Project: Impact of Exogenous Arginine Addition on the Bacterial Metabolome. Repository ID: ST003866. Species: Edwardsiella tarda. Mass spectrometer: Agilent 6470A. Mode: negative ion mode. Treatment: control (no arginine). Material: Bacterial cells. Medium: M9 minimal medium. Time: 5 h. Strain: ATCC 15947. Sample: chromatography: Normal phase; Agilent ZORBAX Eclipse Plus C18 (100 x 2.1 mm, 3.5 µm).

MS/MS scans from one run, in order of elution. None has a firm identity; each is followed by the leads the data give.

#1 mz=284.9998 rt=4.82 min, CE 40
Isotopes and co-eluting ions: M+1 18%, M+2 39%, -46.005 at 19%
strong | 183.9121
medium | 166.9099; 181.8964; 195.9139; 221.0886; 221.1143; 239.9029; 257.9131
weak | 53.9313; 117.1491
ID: Likely inorganic or metal-containing ion.

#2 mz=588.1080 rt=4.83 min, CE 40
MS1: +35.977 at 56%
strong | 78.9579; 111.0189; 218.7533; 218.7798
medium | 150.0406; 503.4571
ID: Tentative composition C19H23N7O13P-.

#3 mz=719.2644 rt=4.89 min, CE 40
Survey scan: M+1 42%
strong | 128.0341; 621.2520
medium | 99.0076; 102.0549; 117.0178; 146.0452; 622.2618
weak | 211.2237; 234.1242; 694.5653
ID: Tentative formulas, best first: C34H43N2O15- (86% of fragment height).
